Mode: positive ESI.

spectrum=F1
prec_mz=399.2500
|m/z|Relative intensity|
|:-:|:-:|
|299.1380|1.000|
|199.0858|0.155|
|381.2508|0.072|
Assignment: Composition C18H40O7P+; not identified further. This scan alone may not settle the call. Much of the strong signal is not assigned to this ion. Retention time: 792 s.

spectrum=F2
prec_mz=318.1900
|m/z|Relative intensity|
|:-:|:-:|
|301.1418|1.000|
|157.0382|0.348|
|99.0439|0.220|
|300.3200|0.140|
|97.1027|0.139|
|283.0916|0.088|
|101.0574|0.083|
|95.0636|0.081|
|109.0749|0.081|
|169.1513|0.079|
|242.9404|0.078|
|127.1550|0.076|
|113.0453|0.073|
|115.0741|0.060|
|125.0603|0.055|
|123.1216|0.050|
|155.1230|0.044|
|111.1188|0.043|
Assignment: Composition C15H28NO6+; not identified further. This scan alone may not settle the call. Much of the strong signal is not assigned to this ion. Retention time: 800 s.

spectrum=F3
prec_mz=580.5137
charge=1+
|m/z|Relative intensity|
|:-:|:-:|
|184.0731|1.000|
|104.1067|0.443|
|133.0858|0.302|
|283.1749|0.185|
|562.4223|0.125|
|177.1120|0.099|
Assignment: Low-mass fragments fit 133.0858 C6H13O3+, 104.1067 C5H14NO+. Ranked ion formulas (unconfirmed): C36H67N3NaO+ 0.24. Retention time: 805 s.

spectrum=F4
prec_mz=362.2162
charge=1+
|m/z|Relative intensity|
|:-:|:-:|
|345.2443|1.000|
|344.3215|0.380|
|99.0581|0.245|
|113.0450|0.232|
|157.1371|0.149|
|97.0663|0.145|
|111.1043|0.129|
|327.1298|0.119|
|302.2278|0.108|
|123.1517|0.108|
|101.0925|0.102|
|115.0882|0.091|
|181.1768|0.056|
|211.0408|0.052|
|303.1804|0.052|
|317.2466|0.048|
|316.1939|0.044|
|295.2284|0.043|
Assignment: Composition C17H32NO7+; not identified further. This scan alone may not settle the call. Retention time: 814 s.

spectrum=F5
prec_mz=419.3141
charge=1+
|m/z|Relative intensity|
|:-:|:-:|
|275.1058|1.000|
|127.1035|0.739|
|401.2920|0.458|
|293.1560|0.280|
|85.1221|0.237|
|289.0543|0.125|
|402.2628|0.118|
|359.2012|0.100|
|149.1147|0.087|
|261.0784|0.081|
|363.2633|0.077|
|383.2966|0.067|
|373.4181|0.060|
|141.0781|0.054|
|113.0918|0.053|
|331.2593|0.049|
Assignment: Composition C26H43O4+; not identified further. This scan alone may not settle the call. Much of the strong signal is not assigned to this ion. Retention time: 816 s.

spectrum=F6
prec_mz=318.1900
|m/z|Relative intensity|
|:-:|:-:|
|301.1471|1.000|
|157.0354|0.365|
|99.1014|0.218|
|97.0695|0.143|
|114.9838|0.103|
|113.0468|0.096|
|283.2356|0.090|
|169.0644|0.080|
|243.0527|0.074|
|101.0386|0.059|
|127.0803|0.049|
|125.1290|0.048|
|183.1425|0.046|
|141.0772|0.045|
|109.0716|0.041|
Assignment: Composition C15H28NO6+; not identified further. This scan alone may not settle the call. Much of the strong signal is not assigned to this ion. Retention time: 820 s.

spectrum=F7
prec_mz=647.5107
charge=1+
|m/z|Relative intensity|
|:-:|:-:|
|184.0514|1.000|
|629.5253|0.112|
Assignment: Tentative composition C35H72N2O6P+. Retention time: 824 s.

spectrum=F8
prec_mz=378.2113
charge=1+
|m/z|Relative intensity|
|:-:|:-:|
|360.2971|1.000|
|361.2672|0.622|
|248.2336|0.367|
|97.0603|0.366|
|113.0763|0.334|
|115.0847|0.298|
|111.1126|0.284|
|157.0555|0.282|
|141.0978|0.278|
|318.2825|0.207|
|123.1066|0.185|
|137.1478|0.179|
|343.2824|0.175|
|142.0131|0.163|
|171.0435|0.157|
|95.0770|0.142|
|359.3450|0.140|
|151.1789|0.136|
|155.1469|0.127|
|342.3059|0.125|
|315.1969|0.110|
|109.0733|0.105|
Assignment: Low-mass fragments fit 142.0131 C5H4NO4+. Retention time: 832 s.

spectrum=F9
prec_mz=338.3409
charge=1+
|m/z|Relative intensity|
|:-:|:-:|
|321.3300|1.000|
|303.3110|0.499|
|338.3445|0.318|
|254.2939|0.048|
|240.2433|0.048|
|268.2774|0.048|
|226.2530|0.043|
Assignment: Composition C22H44NO+; not identified further. This scan alone may not settle the call. Much of the strong signal is not assigned to this ion. Retention time: 846 s.

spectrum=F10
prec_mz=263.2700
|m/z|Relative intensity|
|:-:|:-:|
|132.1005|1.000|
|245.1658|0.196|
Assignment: Tentative composition C14H35N2O2+. This scan alone may not settle the call. Retention time: 863 s.

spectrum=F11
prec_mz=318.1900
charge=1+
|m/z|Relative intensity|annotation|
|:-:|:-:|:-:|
|99.0437|1.000|C5H7O2+|
|97.0644|0.422|C6H9O+|
|115.0751|0.318|C6H11O2+|
|157.0856|0.309|C8H13O3+ (C7H15NO3 lost)|
|101.0594|0.110|C5H9O2+|
|123.0803|0.080|C8H11O+ (C7H17NO5 lost)|
|113.0595|0.079|C6H9O2+|
|141.0910|0.076|C8H13O2+ (C7H15NO4 lost)|
|95.0853|0.069|C7H11+|
|145.0494|0.058|C6H9O4+ (C9H19NO2 lost)|
|111.0436|0.056|C6H7O2+|
|109.0644|0.052|C7H9O+|
|169.0861|0.045|C9H13O3+ (C6H15NO3 lost)|
|125.0592|0.042|C7H9O2+ (C8H19NO4 lost)|
|137.0964|0.041|C9H13O+ (C6H15NO5 lost)|
Assignment: Likely formula C15H24O6 ([M+NH4]+, ion C15H28NO6+). Retention time: 868 s.
Structure candidates for C15H24O6 [M+NH4]+, most likely first: CC=COC1C(C2COC(C)(C)O2)OC2OC(C)(C)OC21: 0.11; none of these: 0.89

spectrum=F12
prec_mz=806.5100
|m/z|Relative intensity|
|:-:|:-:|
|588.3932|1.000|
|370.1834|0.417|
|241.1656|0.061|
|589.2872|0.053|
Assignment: Tentative composition C46H74NNaO7P+. Another ion of the same compound would help confirm this. Retention time: 871 s.

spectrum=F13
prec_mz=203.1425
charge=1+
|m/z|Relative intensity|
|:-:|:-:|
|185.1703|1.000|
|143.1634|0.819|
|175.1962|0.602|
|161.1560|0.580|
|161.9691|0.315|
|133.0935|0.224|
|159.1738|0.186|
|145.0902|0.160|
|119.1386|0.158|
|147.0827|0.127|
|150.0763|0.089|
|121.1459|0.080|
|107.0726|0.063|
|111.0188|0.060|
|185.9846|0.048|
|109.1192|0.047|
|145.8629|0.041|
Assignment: Unknown. Retention time: 874 s.

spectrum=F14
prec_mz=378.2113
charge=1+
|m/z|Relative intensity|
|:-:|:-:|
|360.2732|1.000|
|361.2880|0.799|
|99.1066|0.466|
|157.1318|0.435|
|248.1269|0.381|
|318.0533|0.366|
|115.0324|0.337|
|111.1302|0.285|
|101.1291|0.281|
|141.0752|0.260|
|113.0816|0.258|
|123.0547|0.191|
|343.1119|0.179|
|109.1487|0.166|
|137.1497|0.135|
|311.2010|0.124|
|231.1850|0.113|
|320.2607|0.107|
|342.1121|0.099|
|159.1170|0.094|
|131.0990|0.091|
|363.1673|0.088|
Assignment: Low-mass fragments fit 159.1170 C12H15+, 113.0816 C4H9N4+. Retention time: 875 s.

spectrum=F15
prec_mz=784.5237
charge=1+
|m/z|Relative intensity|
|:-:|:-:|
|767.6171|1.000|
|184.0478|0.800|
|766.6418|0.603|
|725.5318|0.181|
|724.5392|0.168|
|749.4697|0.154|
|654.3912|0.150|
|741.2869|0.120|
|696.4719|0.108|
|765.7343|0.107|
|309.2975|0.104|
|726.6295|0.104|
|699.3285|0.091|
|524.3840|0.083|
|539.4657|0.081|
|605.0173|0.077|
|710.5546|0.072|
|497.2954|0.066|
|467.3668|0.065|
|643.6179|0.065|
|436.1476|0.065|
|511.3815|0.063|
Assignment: Tentative composition C46H75NO7P+. This scan alone may not settle the call. Retention time: 878 s.

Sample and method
Source: Homo sapiens
MS platform: LTQ Velos ETD
Study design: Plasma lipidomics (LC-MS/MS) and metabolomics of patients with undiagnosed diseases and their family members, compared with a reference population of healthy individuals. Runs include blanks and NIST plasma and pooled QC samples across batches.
Method: LC-MS/MS lipidomics, positive mode
Material: blood plasma
Title: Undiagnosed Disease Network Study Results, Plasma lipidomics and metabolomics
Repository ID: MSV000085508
